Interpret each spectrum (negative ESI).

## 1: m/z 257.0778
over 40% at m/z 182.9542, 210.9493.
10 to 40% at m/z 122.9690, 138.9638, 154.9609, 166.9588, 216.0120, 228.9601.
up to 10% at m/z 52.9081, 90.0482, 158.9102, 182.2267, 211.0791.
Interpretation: Likely inorganic or metal-containing ion. Confidence 0.80. The spectrum may be mixed. Retention time: 3.2 min. CE 40.

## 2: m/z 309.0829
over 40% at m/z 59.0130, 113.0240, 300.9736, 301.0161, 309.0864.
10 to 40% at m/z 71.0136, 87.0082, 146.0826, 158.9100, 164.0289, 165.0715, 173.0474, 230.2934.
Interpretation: Not annotated. The spectrum may be mixed. Retention time: 3.2 min. CE 40.

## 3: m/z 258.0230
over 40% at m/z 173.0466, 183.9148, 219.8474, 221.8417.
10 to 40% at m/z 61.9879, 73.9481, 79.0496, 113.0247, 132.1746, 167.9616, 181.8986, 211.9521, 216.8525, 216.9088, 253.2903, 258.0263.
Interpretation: Likely inorganic or metal-containing ion. Confidence 0.80. The spectrum may be mixed. Retention time: 3.2 min. CE 40.

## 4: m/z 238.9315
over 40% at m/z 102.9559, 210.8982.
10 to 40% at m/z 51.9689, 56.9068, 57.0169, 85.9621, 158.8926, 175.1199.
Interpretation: Likely inorganic or metal-containing ion. Confidence 0.65. The spectrum may be mixed. Retention time: 3.2 min. CE 40.

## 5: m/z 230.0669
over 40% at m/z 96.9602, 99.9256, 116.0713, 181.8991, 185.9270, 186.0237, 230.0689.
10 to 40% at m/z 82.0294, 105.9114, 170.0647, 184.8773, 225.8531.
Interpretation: No annotation. The spectrum may be mixed. Retention time: 3.2 min. CE 40.

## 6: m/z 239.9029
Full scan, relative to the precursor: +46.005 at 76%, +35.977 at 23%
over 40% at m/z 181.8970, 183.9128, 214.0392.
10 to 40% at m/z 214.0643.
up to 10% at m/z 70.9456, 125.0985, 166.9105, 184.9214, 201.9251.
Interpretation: Likely inorganic or metal-containing ion. A better scan would help confirm this. Confidence 0.78. Retention time: 3.2 min. CE 40.

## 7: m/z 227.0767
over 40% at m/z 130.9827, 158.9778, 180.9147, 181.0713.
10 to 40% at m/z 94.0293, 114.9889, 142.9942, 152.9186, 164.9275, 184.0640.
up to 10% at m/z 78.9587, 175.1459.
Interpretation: Ion formula probably C7H15O8-. This ion alone may not settle the call. Much of the strong signal is not assigned to this ion. The spectrum may be mixed. Retention time: 3.2 min. CE 40.

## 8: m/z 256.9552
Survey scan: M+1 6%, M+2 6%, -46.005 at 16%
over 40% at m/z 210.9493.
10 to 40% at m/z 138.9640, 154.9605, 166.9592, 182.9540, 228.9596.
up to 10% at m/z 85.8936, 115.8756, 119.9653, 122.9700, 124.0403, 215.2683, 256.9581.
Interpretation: Likely inorganic or metal-containing ion. Confidence 0.80. Retention time: 3.2 min. CE 40.

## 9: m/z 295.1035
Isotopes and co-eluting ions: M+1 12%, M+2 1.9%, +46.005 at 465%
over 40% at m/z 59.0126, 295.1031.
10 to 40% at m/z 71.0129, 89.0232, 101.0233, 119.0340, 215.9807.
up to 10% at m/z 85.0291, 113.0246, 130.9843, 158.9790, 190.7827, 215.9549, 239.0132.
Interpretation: No annotation. Retention time: 3.2 min. CE 40.

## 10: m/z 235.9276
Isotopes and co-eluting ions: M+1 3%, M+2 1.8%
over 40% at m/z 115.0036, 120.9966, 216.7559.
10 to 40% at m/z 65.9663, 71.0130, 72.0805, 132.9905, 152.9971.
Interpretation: Unassigned. Retention time: 3.2 min. CE 40.

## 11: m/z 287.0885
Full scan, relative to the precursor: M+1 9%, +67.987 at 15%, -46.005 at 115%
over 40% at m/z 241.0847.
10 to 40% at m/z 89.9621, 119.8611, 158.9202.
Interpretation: Ion formula probably C11H15N2O7-. A better scan would help confirm this. Retention time: 3.2 min. CE 40.

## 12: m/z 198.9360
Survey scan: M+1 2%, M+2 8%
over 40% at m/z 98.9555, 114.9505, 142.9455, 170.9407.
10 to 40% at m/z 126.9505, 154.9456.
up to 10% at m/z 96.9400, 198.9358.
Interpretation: Likely inorganic or metal-containing ion. Confidence 0.80. Retention time: 3.2 min. CE 40.

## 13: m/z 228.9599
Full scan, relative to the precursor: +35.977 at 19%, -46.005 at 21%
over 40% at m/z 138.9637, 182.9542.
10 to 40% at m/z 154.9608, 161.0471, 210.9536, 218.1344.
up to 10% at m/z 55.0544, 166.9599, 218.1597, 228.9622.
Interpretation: Likely inorganic or metal-containing ion. Confidence 0.80. Retention time: 3.2 min. CE 40.

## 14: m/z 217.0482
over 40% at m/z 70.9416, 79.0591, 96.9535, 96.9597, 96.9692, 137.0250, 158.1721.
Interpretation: Ion formula probably C6H14ClO6-. This ion alone may not settle the call. The spectrum may be mixed. Retention time: 3.2 min. CE 40.

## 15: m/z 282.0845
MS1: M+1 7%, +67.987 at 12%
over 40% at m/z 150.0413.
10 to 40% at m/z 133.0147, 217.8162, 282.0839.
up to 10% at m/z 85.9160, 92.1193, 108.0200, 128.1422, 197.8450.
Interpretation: [M-H]- of C10H13N5O5, probably Guanosine, Nc1nc2c(ncn2C2OC(CO)C(O)C2O)c(=O)[nH]1. Confidence 0.80. Retention time: 3.2 min. CE 40.
Possible structures for C10H13N5O5 [M-H]- (probability): Guanosine, Nc1nc2c(ncn2C2OC(CO)C(O)C2O)c(=O)[nH]1 80%; none of these 20%
Fragment ions: 282.0839 C10H12N5O5- precursor; 150.0413 C5H4N5O-; 108.0200 C4H2N3O-

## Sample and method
Sample origin: Triticum aestivum
Mass spectrometer: Thermo Q Exactive HF-X Orbitrap
Sample metadata: strain: Zhengmai 7698; method: negative polarity, C18; material: grain; extract: 80% methanol; cultivar: ZM7698; chromatography: Reversed phase; Thermo Hypersil GOLD C18 (100 x 2.1mm, 1.9um)
Study: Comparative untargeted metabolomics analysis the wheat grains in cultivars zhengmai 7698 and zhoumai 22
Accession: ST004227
